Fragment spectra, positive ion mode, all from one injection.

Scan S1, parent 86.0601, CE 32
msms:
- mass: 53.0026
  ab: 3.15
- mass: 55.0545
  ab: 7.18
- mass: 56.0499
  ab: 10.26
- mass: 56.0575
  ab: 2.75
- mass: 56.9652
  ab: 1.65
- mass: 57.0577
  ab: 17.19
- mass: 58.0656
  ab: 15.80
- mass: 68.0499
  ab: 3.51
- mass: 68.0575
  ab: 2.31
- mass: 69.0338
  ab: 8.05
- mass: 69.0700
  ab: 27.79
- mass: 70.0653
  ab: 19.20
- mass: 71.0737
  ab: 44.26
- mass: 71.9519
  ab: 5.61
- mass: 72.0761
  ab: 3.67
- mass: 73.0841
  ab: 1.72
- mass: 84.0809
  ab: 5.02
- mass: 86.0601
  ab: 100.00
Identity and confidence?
Likely formula C4H7NO ([M+H]+, ion C4H8NO+). The spectrum may be mixed. Retention time: 24 s.

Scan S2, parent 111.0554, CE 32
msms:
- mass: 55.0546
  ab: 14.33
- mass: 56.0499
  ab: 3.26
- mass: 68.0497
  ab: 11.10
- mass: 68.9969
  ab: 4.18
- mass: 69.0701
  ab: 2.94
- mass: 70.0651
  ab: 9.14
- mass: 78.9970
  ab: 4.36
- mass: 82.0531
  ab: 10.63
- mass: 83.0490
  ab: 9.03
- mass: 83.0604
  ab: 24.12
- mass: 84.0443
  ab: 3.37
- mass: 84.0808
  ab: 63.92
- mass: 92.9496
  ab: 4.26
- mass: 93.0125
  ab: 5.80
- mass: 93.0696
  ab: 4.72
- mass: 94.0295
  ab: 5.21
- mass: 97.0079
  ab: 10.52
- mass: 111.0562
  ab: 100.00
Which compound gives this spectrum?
Best ion formula, uncertain: C5H7N2O+. The spectrum may be mixed. Retention time: 24 s.

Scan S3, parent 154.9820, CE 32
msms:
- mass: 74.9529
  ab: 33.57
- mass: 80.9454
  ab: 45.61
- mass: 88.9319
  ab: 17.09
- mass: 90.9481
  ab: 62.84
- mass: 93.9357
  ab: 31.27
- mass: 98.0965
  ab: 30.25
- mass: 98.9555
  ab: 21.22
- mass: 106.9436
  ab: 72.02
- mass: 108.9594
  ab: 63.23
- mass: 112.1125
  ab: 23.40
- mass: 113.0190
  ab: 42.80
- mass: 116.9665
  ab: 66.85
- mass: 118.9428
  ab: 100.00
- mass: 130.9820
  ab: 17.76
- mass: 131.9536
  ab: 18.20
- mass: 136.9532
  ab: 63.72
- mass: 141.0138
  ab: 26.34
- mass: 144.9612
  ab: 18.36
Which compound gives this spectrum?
Likely inorganic or metal-containing ion. Estimated probability 0.80. The spectrum may be mixed. Retention time: 25 s.

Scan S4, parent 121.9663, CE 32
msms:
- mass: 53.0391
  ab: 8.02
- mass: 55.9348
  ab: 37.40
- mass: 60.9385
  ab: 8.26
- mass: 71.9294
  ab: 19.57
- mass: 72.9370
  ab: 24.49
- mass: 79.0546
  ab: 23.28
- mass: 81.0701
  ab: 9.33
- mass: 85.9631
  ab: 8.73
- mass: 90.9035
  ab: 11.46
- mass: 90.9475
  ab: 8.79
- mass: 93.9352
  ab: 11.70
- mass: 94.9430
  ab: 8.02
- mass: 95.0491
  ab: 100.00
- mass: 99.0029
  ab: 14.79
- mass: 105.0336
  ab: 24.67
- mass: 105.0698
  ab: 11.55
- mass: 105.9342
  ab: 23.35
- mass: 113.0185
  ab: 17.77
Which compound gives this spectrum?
No annotation. The spectrum may be mixed. Retention time: 25 s.

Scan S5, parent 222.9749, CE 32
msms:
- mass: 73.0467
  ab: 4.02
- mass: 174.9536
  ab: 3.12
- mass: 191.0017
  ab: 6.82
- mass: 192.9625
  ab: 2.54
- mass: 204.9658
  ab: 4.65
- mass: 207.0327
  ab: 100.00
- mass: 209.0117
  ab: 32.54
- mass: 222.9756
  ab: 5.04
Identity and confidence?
Likely siloxane background ion. Estimated probability 0.95. The spectrum may be mixed. Retention time: 25 s.

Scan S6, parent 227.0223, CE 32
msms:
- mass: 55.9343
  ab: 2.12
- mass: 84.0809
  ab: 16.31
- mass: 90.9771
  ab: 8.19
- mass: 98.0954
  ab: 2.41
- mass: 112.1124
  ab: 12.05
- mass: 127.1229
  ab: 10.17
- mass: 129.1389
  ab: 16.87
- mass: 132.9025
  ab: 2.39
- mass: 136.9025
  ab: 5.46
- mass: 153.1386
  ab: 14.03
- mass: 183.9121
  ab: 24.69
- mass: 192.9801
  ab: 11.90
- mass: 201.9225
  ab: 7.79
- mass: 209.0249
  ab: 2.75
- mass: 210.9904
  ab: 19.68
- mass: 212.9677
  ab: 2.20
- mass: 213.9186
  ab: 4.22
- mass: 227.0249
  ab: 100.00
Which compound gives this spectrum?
Likely inorganic or metal-containing ion. A better scan would help confirm this. Estimated probability 0.78. Retention time: 25 s.

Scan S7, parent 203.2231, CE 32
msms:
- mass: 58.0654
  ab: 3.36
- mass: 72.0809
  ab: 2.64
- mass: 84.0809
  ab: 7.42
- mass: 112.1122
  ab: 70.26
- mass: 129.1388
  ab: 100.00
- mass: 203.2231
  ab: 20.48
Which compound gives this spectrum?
Likely formula C10H26N4 ([M+H]+, ion C10H27N4+). Class: Organonitrogen compounds. Estimated probability 1.00. Retention time: 28 s.
Candidates for C10H26N4 [M+H]+, with the chance of each: Spermine, NCCCNCCCCNCCCN (30%) | something else (70%)
Peak formulas, by exact mass: 84.0809 C5H10N+ | 129.1388 C7H17N2+ loss of C3H10N2 | 203.2231 precursor

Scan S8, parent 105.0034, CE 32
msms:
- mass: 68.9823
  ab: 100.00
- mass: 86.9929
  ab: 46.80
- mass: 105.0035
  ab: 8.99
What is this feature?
Reads as magnesium adduct ion (MgCH5O4+). A better scan would help confirm this. Estimated probability 0.90. Retention time: 29 s.

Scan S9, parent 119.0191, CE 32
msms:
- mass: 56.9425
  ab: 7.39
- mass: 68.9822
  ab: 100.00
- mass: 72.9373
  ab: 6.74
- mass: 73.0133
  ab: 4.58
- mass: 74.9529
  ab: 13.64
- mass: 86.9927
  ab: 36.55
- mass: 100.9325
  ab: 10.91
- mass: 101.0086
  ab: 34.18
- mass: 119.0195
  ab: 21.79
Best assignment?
Likely inorganic or metal-containing ion. Estimated probability 0.80. Retention time: 29 s.

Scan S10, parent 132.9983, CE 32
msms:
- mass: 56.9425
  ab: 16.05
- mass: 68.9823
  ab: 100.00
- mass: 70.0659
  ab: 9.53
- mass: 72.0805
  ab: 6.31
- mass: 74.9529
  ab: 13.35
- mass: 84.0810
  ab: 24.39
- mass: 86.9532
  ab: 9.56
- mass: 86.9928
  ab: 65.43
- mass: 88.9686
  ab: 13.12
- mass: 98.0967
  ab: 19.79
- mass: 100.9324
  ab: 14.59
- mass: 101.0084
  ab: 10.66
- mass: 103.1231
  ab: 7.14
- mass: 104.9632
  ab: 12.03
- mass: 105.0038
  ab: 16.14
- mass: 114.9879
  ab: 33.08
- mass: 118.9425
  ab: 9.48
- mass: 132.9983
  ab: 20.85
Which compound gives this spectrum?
Reads as magnesium adduct ion (MgC2H5O5+). Estimated probability 0.84. The spectrum may be mixed. Retention time: 29 s.

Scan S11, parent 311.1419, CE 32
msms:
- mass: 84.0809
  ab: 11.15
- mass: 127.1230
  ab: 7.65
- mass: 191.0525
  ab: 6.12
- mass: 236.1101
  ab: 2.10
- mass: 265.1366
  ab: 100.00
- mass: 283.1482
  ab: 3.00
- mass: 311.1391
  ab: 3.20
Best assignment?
Neutral losses: CH2O2 to 265.1366. Tentative formulas, best first: C15H23N2O3S+, score 0.87. The first would be C15H22N2O3S as [M+H]+. If C15H23N2O3S+: assigned ions: 265.1366 C14H21N2OS+, 191.0525 C11H11OS+, 127.1230 C7H15N2+, 84.0809 C5H10N+. Retention time: 29 s.

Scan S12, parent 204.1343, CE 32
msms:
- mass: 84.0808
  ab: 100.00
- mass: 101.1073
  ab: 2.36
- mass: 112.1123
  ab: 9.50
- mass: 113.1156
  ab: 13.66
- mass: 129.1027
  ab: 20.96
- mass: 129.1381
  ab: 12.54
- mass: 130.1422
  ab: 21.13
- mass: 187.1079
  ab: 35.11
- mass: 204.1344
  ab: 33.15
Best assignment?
Likely GK dipeptide, NCCCCC(NC(=O)CN)C(=O)O or a close isomer (C8H17N3O3, [M+H]+). Class: Carboxylic acids and derivatives. Estimated probability 0.73. Retention time: 30 s.
Candidates for C8H17N3O3 [M+H]+, with the chance of each: GK dipeptide, NCCCCC(NC(=O)CN)C(=O)O (73%) | lysylglycine, NCCCCC(N)C(=O)NCC(=O)O (3%) | something else (24%)
Peak formulas, by exact mass: 84.0808 C5H10N+ | 112.1123 C7H14N+ loss of CH4N2O3 | 129.1027 C6H13N2O+ loss of C2H5NO2 | 129.1381 C7H17N2+ loss of CHNO3 | 187.1079 C8H15N2O3+ loss of NH3 | 204.1344 precursor

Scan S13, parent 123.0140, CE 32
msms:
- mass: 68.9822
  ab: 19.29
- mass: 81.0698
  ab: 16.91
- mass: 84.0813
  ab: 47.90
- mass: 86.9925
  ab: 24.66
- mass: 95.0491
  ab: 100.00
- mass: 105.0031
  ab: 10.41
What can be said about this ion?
Neutral losses: H2O to 105.0031, 2 H2O to 86.9925, 3 H2O to 68.9822. Retention time: 30 s.

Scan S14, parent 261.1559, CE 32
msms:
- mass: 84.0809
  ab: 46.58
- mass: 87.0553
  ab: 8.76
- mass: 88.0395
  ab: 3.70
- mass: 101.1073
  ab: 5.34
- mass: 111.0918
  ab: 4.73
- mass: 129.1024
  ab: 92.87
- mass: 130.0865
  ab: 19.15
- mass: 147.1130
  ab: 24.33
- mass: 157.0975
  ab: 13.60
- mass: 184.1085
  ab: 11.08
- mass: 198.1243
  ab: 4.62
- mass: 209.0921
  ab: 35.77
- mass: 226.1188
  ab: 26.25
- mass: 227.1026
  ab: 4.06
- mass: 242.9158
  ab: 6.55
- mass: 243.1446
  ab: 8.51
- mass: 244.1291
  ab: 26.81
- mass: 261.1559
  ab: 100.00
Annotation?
Tentatively Asparaginyl-Lysine, NCCCCC(NC(=O)C(N)CC(N)=O)C(=O)O or a related isomer (C10H20N4O4, [M+H]+). Class: Carboxylic acids and derivatives. Estimated probability 0.63. Retention time: 30 s.
Candidates for C10H20N4O4 [M+H]+, with the chance of each: Asparaginyl-Lysine, NCCCCC(NC(=O)C(N)CC(N)=O)C(=O)O (63%) | something else (37%)
Peak formulas, by exact mass: 84.0809 C5H10N+ | 87.0553 C3H7N2O+ | 101.1073 C5H13N2+ | 111.0918 C6H11N2+ | 129.1024 C6H13N2O+ | 130.0865 C6H12NO2+ | 147.1130 C6H15N2O2+ | 157.0975 C7H13N2O2+ | 184.1085 C8H14N3O2+ loss of C2H7NO2 | 198.1243 C9H16N3O2+ loss of CH5NO2 | 226.1188 C10H16N3O3+ loss of H2O + NH3 | 243.1446 C10H19N4O3+ loss of H2O | 244.1291 C10H18N3O4+ loss of NH3 | 261.1559 precursor

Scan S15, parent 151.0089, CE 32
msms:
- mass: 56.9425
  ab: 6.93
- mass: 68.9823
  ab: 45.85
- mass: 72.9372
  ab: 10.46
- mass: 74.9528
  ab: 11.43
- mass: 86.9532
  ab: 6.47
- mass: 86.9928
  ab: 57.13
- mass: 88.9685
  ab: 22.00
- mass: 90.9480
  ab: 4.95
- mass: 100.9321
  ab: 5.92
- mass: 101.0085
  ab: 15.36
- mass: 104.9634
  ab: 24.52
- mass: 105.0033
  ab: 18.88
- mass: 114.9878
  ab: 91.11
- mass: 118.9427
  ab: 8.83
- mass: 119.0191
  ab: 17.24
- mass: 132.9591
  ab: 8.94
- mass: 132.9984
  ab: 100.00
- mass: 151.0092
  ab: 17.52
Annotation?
Reads as magnesium adduct ion (MgC2H7O6+). Estimated probability 0.72. Retention time: 30 s.

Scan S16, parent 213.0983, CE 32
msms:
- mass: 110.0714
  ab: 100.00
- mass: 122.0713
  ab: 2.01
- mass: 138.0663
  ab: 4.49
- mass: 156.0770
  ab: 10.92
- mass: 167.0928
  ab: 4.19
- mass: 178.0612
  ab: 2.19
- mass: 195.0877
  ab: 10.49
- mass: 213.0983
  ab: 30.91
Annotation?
Likely Gly-his, NCC(=O)NC(Cc1cnc[nH]1)C(=O)O or a close isomer (C8H12N4O3, [M+H]+). Class: Carboxylic acids and derivatives. Estimated probability 0.75. Retention time: 31 s.
Candidates for C8H12N4O3 [M+H]+, with the chance of each: Gly-his, NCC(=O)NC(Cc1cnc[nH]1)C(=O)O (75%) | something else (25%)
Peak formulas, by exact mass: 110.0714 C5H8N3+ | 138.0663 C6H8N3O+ loss of C2H5NO2 | 156.0770 C6H10N3O2+ loss of C2H3NO | 167.0928 C7H11N4O+ loss of CH2O2 | 195.0877 C8H11N4O2+ loss of H2O | 213.0983 precursor

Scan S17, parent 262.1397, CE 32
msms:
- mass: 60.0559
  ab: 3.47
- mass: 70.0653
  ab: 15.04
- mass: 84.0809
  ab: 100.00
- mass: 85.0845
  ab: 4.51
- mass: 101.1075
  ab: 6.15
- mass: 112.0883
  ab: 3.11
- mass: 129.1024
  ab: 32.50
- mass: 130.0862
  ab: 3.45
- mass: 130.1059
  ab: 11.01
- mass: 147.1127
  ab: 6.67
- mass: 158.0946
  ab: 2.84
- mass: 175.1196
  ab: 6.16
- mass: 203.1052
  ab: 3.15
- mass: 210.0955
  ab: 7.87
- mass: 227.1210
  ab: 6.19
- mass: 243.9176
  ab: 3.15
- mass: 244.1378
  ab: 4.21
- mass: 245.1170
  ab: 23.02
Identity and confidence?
Tentative formulas, best first: C10H20N3O5+, score 0.88. The first would be C10H19N3O5 as [M+H]+. If C10H20N3O5+: fragments: 147.1127 C6H15N2O2+, 129.1024 C6H13N2O+, 101.1075 C5H13N2+, 84.0809 C5H10N+, 70.0653 C4H8N+. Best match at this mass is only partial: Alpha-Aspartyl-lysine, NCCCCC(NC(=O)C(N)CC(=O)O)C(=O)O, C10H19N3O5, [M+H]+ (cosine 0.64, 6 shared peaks). The spectrum may be mixed. Retention time: 31 s.

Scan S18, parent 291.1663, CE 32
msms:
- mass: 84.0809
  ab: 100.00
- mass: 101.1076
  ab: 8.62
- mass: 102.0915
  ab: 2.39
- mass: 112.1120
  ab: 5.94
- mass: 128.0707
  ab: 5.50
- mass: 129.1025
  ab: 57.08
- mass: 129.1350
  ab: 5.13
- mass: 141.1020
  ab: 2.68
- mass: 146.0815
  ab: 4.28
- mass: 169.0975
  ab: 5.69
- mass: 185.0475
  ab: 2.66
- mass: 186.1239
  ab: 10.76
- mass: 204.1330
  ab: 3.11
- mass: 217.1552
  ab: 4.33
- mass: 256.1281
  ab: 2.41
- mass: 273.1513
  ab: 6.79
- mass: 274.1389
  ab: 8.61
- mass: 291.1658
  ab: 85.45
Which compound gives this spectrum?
Tentatively Lys-Gly-Ser, NCCCCC(N)C(=O)NCC(=O)NC(CO)C(=O)O or a related isomer (C11H22N4O5, [M+H]+). Estimated probability 0.68. Retention time: 31 s.
Candidates for C11H22N4O5 [M+H]+, with the chance of each: Lys-Gly-Ser, NCCCCC(N)C(=O)NCC(=O)NC(CO)C(=O)O (68%) | something else (32%)
Peak formulas, by exact mass: 84.0809 C5H10N+ | 101.1076 C5H13N2+ | 112.1120 C7H14N+ | 128.0707 C6H10NO2+ | 129.1025 C6H13N2O+ | 146.0815 C6H12NO3+ | 169.0975 C8H13N2O2+ | 186.1239 C8H16N3O2+ | 217.1552 C10H21N2O3+ loss of CH2N2O2 | 291.1658 precursor

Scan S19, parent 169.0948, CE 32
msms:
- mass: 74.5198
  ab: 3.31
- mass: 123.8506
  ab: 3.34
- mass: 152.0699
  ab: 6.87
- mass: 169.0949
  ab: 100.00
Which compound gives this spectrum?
The ion is C6H14N2NaO2+. A better scan would help confirm this. Retention time: 32 s.

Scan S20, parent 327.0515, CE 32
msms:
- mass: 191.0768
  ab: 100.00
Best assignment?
Likely inorganic or metal-containing ion. A better scan would help confirm this. Estimated probability 0.78. Retention time: 32 s.

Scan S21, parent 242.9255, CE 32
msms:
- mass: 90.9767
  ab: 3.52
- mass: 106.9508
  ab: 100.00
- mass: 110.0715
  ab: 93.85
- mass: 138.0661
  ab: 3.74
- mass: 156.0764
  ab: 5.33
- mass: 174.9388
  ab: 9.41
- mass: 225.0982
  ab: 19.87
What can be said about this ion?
Reads as salt cluster ion (C3H3O6Na3K+). Estimated probability 0.97. The spectrum may be mixed. Retention time: 32 s.

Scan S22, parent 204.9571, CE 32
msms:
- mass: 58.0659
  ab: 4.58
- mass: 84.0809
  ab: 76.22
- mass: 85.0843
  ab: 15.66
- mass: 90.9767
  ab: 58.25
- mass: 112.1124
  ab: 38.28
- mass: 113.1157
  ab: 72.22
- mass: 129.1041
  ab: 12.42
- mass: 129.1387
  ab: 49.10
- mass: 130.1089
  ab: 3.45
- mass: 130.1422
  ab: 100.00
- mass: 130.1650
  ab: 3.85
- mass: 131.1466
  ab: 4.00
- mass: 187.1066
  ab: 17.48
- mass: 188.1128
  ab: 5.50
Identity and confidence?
Unassigned. The spectrum may be mixed. Retention time: 32 s.

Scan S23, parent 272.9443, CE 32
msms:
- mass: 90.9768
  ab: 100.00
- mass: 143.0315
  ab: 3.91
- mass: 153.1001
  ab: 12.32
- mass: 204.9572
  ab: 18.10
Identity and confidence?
Likely inorganic or metal-containing ion. A better scan would help confirm this. Estimated probability 0.78. Retention time: 32 s.

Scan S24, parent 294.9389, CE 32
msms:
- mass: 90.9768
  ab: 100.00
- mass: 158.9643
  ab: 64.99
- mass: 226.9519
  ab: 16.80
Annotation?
Likely inorganic or metal-containing ion. Estimated probability 0.80. Retention time: 32 s.

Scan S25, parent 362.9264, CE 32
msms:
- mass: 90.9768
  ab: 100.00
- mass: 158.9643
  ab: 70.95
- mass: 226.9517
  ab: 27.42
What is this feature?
Likely inorganic or metal-containing ion. Estimated probability 0.80. Retention time: 32 s.

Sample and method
Source: Homo sapiens
Instrument: Thermo Q Exactive HF-X Orbitrap
Sample: clinical group: low semen quality; material: seminal plasma; birth outcome: Live birth; chromatography: Reversed phase; Acquity UPLC HSS T3 C18 (100 x 2.1mm, 1.8um); seminal quality: LSQ
Study: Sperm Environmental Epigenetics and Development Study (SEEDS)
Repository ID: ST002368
